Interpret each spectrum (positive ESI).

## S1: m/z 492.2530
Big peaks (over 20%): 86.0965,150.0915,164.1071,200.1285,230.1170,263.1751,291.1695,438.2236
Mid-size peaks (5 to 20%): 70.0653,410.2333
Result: Mass differences fit 3 H2O to 438.2236. Fragments with one fitting formula: 86.0965 C5H12N+, 70.0653 C4H8N+. Often a marker: 86.0965 (leucine or isoleucine immonium), 70.0653 (proline immonium); isomers are possible. Elutes at 58 s.

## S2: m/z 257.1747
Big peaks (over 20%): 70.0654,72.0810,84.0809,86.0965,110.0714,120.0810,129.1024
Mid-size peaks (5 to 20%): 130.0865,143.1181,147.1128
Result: Fragments with one fitting formula: 120.0810 C8H10N+, 86.0965 C5H12N+, 84.0809 C5H10N+, 72.0810 C4H10N+, 70.0654 C4H8N+. Often a marker: 120.0810 (phenylalanine immonium), 86.0965 (leucine or isoleucine immonium), 84.0809 (lysine or pipecolate immonium); isomers are possible. Elutes at 111 s.

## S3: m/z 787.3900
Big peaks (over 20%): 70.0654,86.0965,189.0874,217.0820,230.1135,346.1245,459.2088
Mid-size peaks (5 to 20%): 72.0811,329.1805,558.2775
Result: Ion formula probably C38H55N6O12+. Another ion of the same compound would help confirm this. Elutes at 121 s.
Annotated peaks: 459.2088 C19H31N4O9+; 230.1135 C9H16N3O4+; 86.0965 C5H12N+; 72.0811 C4H10N+; 70.0654 C4H8N+

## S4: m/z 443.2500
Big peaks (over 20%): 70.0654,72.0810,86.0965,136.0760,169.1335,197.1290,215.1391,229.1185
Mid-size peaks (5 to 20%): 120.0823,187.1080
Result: Ion formula probably C20H35N4O7+. Another ion of the same compound would help confirm this. Elutes at 107 s.
Annotated peaks: 229.1185 C10H17N2O4+; 215.1391 C10H19N2O3+; 197.1290 C10H17N2O2+; 187.1080 C8H15N2O3+; 169.1335 C9H17N2O+; 136.0760 C8H10NO+; 86.0965 C5H12N+; 72.0810 C4H10N+; 70.0654 C4H8N+

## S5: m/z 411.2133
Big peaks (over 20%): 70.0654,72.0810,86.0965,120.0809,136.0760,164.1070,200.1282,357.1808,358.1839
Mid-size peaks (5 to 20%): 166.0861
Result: Ion formula probably C20H31N2O7+. This scan alone may not settle the call. Elutes at 132 s.
Annotated peaks: 357.1808 C20H25N2O4+; 200.1282 C10H18NO3+; 166.0861 C9H12NO2+; 164.1070 C10H14NO+; 136.0760 C8H10NO+; 120.0809 C8H10N+; 86.0965 C5H12N+; 72.0810 C4H10N+; 70.0654 C4H8N+

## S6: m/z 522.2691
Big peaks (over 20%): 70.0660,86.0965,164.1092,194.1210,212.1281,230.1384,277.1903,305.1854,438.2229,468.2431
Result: Fragments with one fitting formula: 86.0965 C5H12N+, 70.0660 C4H8N+. Often a marker: 86.0965 (leucine or isoleucine immonium), 70.0660 (proline immonium); isomers are possible. Elutes at 83 s.

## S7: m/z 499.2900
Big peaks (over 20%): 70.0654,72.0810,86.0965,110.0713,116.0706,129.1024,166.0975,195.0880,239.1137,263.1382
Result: Ion formula probably C22H39N6O7+. This scan alone may not settle the call. Elutes at 119 s.
Annotated peaks: 263.1382 C14H19N2O3+; 195.0880 C8H11N4O2+; 166.0975 C8H12N3O+; 129.1024 C6H13N2O+; 116.0706 C5H10NO2+; 110.0713 C5H8N3+; 86.0965 C5H12N+; 72.0810 C4H10N+; 70.0654 C4H8N+

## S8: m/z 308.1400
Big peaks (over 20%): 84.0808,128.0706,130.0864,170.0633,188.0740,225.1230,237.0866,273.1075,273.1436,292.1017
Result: Fragments with one fitting formula: 84.0808 C5H10N+. Often a marker: 84.0808 (lysine or pipecolate immonium); isomers are possible. Elutes at 23 s.

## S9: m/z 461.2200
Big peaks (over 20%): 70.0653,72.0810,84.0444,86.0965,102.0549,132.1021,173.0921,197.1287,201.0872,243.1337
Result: Fragments with one fitting formula: 102.0549 C4H8NO2+, 86.0965 C5H12N+, 84.0444 C4H6NO+, 72.0810 C4H10N+, 70.0653 C4H8N+. Often a marker: 86.0965 (leucine or isoleucine immonium), 84.0444 (glutamate or glutamine fragment), 70.0653 (proline immonium); isomers are possible. Elutes at 92 s.

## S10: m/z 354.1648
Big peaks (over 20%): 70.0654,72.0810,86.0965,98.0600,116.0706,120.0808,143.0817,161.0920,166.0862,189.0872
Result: Likely Ser-Thr-Phe, CC(O)C(NC(=O)C(N)CO)C(=O)NC(Cc1ccccc1)C(=O)O or a close isomer (C16H23N3O6, [M+H]+). Likely class: Polypeptides. Elutes at 83 s.
Annotated peaks: 189.0872 C7H13N2O4+; 166.0862 C9H12NO2+; 161.0920 C6H13N2O3+; 143.0817 C6H11N2O2+; 120.0808 C8H10N+; 116.0706 C5H10NO2+; 98.0600 C5H8NO+; 86.0965 C5H12N+; 72.0810 C4H10N+; 70.0654 C4H8N+
Chance of each structure for C16H23N3O6 [M+H]+: Ser-Thr-Phe, CC(O)C(NC(=O)C(N)CO)C(=O)NC(Cc1ccccc1)C(=O)O (0.74); not listed (0.26)

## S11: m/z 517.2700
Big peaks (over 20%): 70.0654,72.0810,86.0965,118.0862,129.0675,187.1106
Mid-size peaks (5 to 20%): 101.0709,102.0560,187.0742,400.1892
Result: Fragments with one fitting formula: 118.0862 C5H12NO2+, 102.0560 C4H8NO2+, 101.0709 C4H9N2O+, 86.0965 C5H12N+, 72.0810 C4H10N+, 70.0654 C4H8N+. Often a marker: 86.0965 (leucine or isoleucine immonium), 70.0654 (proline immonium); isomers are possible. Elutes at 90 s.

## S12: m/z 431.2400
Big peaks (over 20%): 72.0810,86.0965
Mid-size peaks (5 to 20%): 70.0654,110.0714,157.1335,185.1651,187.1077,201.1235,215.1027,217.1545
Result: Fragments with one fitting formula: 86.0965 C5H12N+, 72.0810 C4H10N+, 70.0654 C4H8N+. Often a marker: 86.0965 (leucine or isoleucine immonium), 70.0654 (proline immonium); isomers are possible. Elutes at 113 s.

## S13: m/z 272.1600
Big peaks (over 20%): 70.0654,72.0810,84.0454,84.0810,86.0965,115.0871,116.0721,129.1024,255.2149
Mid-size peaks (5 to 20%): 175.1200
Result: Likely formula C12H21N3O4 ([M+H]+, ion C12H22N3O4+). Elutes at 76 s.
Annotated peaks: 129.1024 C6H13N2O+; 115.0871 C5H11N2O+; 86.0965 C5H12N+; 84.0810 C5H10N+; 84.0454 C4H6NO+; 72.0810 C4H10N+; 70.0654 C4H8N+
Chance of each structure for C12H21N3O4 [M+H]+: Gly-Val-Pro, CC(C)C(NC(=O)CN)C(=O)N1CCCC1C(=O)O (0.08); CCC(C)C(NC(N)=O)C(=O)N1CCCC1C(=O)O (in silico) (0.03); not listed (0.89)

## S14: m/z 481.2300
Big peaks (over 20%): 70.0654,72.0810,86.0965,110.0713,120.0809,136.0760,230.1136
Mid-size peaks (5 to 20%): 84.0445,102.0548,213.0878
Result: Likely formula C22H32N4O8 ([M+H]+, ion C22H33N4O8+). This scan alone may not settle the call. Elutes at 119 s.
Annotated peaks: 230.1136 C9H16N3O4+; 213.0878 C9H13N2O4+; 136.0760 C8H10NO+; 120.0809 C8H10N+; 110.0713 C5H8N3+; 102.0548 C4H8NO2+; 86.0965 C5H12N+; 84.0445 C4H6NO+; 72.0810 C4H10N+; 70.0654 C4H8N+

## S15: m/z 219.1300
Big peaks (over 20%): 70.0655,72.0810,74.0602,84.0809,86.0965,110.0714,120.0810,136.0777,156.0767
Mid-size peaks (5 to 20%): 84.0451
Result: Fragments with one fitting formula: 84.0451 C4H6NO+. Often a marker: 84.0451 (glutamate or glutamine fragment); isomers are possible. Elutes at 90 s.

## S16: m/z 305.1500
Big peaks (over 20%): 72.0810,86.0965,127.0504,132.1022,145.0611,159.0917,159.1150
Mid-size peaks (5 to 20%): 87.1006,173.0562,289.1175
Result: Mass differences fit C6H10O4 to 159.0917. Fragments with one fitting formula: 159.0917 C10H11N2+, 86.0965 C5H12N+, 72.0810 C4H10N+. Often a marker: 159.0917 (tryptophan immonium), 86.0965 (leucine or isoleucine immonium); isomers are possible. Ranked ion formulas (unconfirmed): C16H21N2O4+ (score 0.25, explains 83%). Elutes at 49 s.

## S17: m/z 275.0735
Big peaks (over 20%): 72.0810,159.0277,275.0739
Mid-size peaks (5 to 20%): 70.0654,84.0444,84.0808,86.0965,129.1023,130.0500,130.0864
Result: Fragments with one fitting formula: 130.0500 C5H8NO3+, 84.0808 C5H10N+, 84.0444 C4H6NO+, 72.0810 C4H10N+, 70.0654 C4H8N+. Often a marker: 84.0808 (lysine or pipecolate immonium); isomers are possible. Elutes at 21 s.

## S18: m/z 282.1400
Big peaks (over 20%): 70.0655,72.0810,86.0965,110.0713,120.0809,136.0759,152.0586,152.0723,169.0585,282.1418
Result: Likely formula C11H21N3O4 ([M+Na]+, ion C11H21N3NaO4+). Elutes at 52 s.
Annotated peaks: 282.1418 C11H21N3NaO4+ (precursor); 169.0585 C5H10N2NaO3+; 136.0759 C8H10NO+; 120.0809 C8H10N+; 110.0713 C5H8N3+; 86.0965 C5H12N+; 72.0810 C4H10N+; 70.0655 C4H8N+

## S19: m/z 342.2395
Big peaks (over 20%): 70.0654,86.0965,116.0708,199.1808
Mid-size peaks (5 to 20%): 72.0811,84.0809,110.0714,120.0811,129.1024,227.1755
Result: [M+H]+ of C17H31N3O4; a weak lead is Ile-Ile-Pro, CCC(C)C(N)C(=O)NC(C(=O)N1CCCC1C(=O)O)C(C)CC or something close to it. Likely class: Carboxylic acids and derivatives. Elutes at 127 s.
Annotated peaks: 227.1755 C12H23N2O2+; 199.1808 C11H23N2O+; 129.1024 C6H13N2O+; 120.0811 C8H10N+; 116.0708 C5H10NO2+; 110.0714 C5H8N3+; 86.0965 C5H12N+; 84.0809 C5H10N+; 72.0811 C4H10N+; 70.0654 C4H8N+
Chance of each structure for C17H31N3O4 [M+H]+: Ile-Ile-Pro, CCC(C)C(N)C(=O)NC(C(=O)N1CCCC1C(=O)O)C(C)CC (0.25); Ile-Leu-Pro, CCC(C)C(N)C(=O)NC(CC(C)C)C(=O)N1CCCC1C(=O)O (0.08); Leu-Ile-Pro, CCC(C)C(NC(=O)C(N)CC(C)C)C(=O)N1CCCC1C(=O)O (0.05); Leu-Leu-Pro, CC(C)CC(N)C(=O)NC(CC(C)C)C(=O)N1CCCC1C(=O)O (0.05); not listed (0.57)

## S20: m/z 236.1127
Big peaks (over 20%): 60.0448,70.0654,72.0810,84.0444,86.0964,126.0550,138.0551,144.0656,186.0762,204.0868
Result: [M+H]+ of C9H17NO6; a weak lead is Methyl 2-acetamido-2-deoxy-glucopyranoside, COC1OC(CO)C(O)C(O)C1NC(C)=O or something close to it. Likely class: Organooxygen compounds. Elutes at 27 s.
Annotated peaks: 204.0868 C8H14NO5+; 186.0762 C8H12NO4+; 144.0656 C6H10NO3+; 138.0551 C7H8NO2+; 126.0550 C6H8NO2+; 86.0964 C5H12N+; 84.0444 C4H6NO+; 72.0810 C4H10N+; 70.0654 C4H8N+; 60.0448 C2H6NO+
Chance of each structure for C9H17NO6 [M+H]+: Methyl 2-acetamido-2-deoxy-glucopyranoside, COC1OC(CO)C(O)C(O)C1NC(C)=O (0.21); COC1C(O)C(CO)OC(O)C1NC(C)=O (0.03); not listed (0.76)

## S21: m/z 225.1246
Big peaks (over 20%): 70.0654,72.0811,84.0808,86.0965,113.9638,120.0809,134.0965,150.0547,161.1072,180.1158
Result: Ion formula probably C11H17N2O3+. This scan alone may not settle the call. Elutes at 88 s.
Annotated peaks: 161.1072 C10H13N2+; 150.0547 C8H8NO2+; 134.0965 C9H12N+; 120.0809 C8H10N+; 86.0965 C5H12N+; 84.0808 C5H10N+; 72.0811 C4H10N+; 70.0654 C4H8N+

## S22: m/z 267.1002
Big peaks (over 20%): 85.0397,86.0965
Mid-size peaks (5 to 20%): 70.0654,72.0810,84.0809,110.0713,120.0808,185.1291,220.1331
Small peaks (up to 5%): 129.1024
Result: Fragments with one fitting formula: 120.0808 C8H10N+, 86.0965 C5H12N+, 85.0397 C3H5N2O+, 84.0809 C5H10N+, 72.0810 C4H10N+, 70.0654 C4H8N+. Often a marker: 86.0965 (leucine or isoleucine immonium); isomers are possible. Ranked ion formulas (unconfirmed): C9H19N2O5S+ (score 0.27, explains 81%). Elutes at 113 s.

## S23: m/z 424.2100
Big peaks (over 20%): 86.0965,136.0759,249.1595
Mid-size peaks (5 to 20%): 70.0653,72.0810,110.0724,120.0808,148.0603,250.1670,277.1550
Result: [M+H]+ of C20H29N3O7; a weak lead is Tyr-Leu-Glu, CC(C)CC(NC(=O)C(N)Cc1ccc(O)cc1)C(=O)NC(CCC(=O)O)C(=O)O or something close to it. Likely class: Polypeptides. Elutes at 83 s.
Annotated peaks: 277.1550 C15H21N2O3+; 249.1595 C14H21N2O2+; 148.0603 C5H10NO4+; 136.0759 C8H10NO+; 120.0808 C8H10N+; 86.0965 C5H12N+; 72.0810 C4H10N+; 70.0653 C4H8N+
Chance of each structure for C20H29N3O7 [M+H]+: Tyr-Leu-Glu, CC(C)CC(NC(=O)C(N)Cc1ccc(O)cc1)C(=O)NC(CCC(=O)O)C(=O)O (0.10); Leu-Tyr-Glu, CC(C)CC(N)C(=O)NC(Cc1ccc(O)cc1)C(=O)NC(CCC(=O)O)C(=O)O (0.04); Tyr-Ile-Glu, CCC(C)C(NC(=O)C(N)Cc1ccc(O)cc1)C(=O)NC(CCC(=O)O)C(=O)O (0.04); not listed (0.82)

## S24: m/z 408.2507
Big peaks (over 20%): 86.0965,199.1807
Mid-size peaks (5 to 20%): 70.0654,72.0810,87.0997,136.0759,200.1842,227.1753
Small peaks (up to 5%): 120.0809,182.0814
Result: [M+H]+ of C21H33N3O5; a weak lead is Leu-Ile-Tyr, CCC(C)C(NC(=O)C(N)CC(C)C)C(=O)NC(Cc1ccc(O)cc1)C(=O)O or something close to it. Likely class: Polypeptides. Elutes at 133 s.
Annotated peaks: 227.1753 C12H23N2O2+; 199.1807 C11H23N2O+; 182.0814 C9H12NO3+; 136.0759 C8H10NO+; 120.0809 C8H10N+; 86.0965 C5H12N+; 72.0810 C4H10N+; 70.0654 C4H8N+
Chance of each structure for C21H33N3O5 [M+H]+: Leu-Ile-Tyr, CCC(C)C(NC(=O)C(N)CC(C)C)C(=O)NC(Cc1ccc(O)cc1)C(=O)O (0.05); Leu-Leu-Tyr, CC(C)CC(N)C(=O)NC(CC(C)C)C(=O)NC(Cc1ccc(O)cc1)C(=O)O (0.05); Ile-Ile-Tyr, CCC(C)C(N)C(=O)NC(C(=O)NC(Cc1ccc(O)cc1)C(=O)O)C(C)CC (0.03); Ile-Leu-Tyr, CCC(C)C(N)C(=O)NC(CC(C)C)C(=O)NC(Cc1ccc(O)cc1)C(=O)O (0.03); not listed (0.84)

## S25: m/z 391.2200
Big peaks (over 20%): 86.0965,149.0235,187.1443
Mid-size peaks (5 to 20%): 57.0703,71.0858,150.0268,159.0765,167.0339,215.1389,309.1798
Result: Likely formula C16H30N4O7 ([M+H]+, ion C16H31N4O7+). Likely class: Polypeptides. This scan alone may not settle the call. Elutes at 43 s.
Annotated peaks: 215.1389 C10H19N2O3+; 187.1443 C9H19N2O2+; 167.0339 C8H7O4+; 159.0765 C6H11N2O3+; 149.0235 C8H5O3+; 86.0965 C5H12N+; 71.0858 C5H11+; 57.0703 C4H9+

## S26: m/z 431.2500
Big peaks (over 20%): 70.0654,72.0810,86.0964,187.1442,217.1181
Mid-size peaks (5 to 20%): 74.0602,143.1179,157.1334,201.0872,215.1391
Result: Likely formula C19H34N4O7 ([M+H]+, ion C19H35N4O7+). Elutes at 88 s.
Annotated peaks: 217.1181 C9H17N2O4+; 215.1391 C10H19N2O3+; 201.0872 C8H13N2O4+; 187.1442 C9H19N2O2+; 157.1334 C8H17N2O+; 143.1179 C7H15N2O+; 86.0964 C5H12N+; 74.0602 C3H8NO+; 72.0810 C4H10N+; 70.0654 C4H8N+

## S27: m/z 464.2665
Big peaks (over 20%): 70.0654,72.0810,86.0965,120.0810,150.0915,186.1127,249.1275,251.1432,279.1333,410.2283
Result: Fragments with one fitting formula: 120.0810 C8H10N+, 86.0965 C5H12N+, 72.0810 C4H10N+, 70.0654 C4H8N+. Often a marker: 120.0810 (phenylalanine immonium), 86.0965 (leucine or isoleucine immonium), 70.0654 (proline immonium); isomers are possible. Elutes at 124 s.

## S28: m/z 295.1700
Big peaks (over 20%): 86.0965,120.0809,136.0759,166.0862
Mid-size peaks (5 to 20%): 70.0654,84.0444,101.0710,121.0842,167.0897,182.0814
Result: Fragments with one fitting formula: 120.0809 C8H10N+, 101.0710 C4H9N2O+, 86.0965 C5H12N+, 84.0444 C4H6NO+, 70.0654 C4H8N+. Often a marker: 120.0809 (phenylalanine immonium), 86.0965 (leucine or isoleucine immonium); isomers are possible. Elutes at 89 s.

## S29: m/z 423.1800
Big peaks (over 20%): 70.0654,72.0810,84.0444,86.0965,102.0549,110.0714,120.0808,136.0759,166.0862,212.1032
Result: Fragments with one fitting formula: 120.0808 C8H10N+, 102.0549 C4H8NO2+, 86.0965 C5H12N+, 84.0444 C4H6NO+, 72.0810 C4H10N+, 70.0654 C4H8N+. Often a marker: 120.0808 (phenylalanine immonium), 86.0965 (leucine or isoleucine immonium), 84.0444 (glutamate or glutamine fragment); isomers are possible. Elutes at 97 s.

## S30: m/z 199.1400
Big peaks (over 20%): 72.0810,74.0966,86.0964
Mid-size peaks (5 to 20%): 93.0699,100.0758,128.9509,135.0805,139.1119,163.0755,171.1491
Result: Fragments with one fitting formula: 86.0964 C5H12N+, 74.0966 C4H12N+, 72.0810 C4H10N+. Often a marker: 86.0964 (leucine or isoleucine immonium); isomers are possible. Elutes at 130 s.

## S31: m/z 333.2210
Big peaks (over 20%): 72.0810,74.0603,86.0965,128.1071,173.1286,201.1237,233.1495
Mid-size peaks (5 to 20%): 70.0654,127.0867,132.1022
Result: [M+H]+ of C15H29N3O5; a weak lead is Thr-Val-Ile, CCC(C)C(NC(=O)C(NC(=O)C(N)C(C)O)C(C)C)C(=O)O or something close to it. What was isolated is the M+1 isotope of that ion. Elutes at 123 s.

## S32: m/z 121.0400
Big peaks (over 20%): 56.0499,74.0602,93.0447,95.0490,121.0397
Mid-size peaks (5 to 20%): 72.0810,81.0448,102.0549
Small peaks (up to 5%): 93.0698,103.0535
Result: Ion formula probably C6H5N2O+. This spectrum alone may not be enough to confirm it. Elutes at 26 s.

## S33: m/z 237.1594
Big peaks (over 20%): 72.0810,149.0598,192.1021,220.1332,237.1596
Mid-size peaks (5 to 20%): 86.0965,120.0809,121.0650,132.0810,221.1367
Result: [M+H]+ of C13H20N2O2; best candidate, uncertain: N-(4-aminobutyl)-3-(4-hydroxyphenyl)propanimidic acid, NCCCCNC(=O)CCc1ccc(O)cc1. Elutes at 59 s.
Annotated peaks: 237.1596 C13H21N2O2+ (precursor); 220.1332 C13H18NO2+; 192.1021 C11H14NO2+; 149.0598 C9H9O2+; 132.0810 C9H10N+; 121.0650 C8H9O+; 120.0809 C8H10N+; 86.0965 C5H12N+; 72.0810 C4H10N+
Chance of each structure for C13H20N2O2 [M+H]+: N-(4-aminobutyl)-3-(4-hydroxyphenyl)propanimidic acid, NCCCCNC(=O)CCc1ccc(O)cc1 (0.61); N-(4-aminobutyl)-3-(2-hydroxyphenyl)propanamide, NCCCCNC(=O)CCc1ccccc1O (0.05); not listed (0.34)

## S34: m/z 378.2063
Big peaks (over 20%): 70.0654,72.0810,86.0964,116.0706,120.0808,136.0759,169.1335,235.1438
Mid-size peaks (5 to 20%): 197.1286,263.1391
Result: Fragments with one fitting formula: 120.0808 C8H10N+, 116.0706 C5H10NO2+, 86.0964 C5H12N+, 72.0810 C4H10N+, 70.0654 C4H8N+. Often a marker: 120.0808 (phenylalanine immonium), 86.0964 (leucine or isoleucine immonium), 70.0654 (proline immonium); isomers are possible. Elutes at 94 s.

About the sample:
Source: Mus musculus
MS platform: Q Exactive
Health: obstructive sleep apnea model
Method: RPLC positive mode Q Exactive
Medium: high-fat diet
Treatment: intermittent hypoxia and hypercapnia
Material: feces
Genotype: Ldlr knockout
Time: age 15 weeks
Title: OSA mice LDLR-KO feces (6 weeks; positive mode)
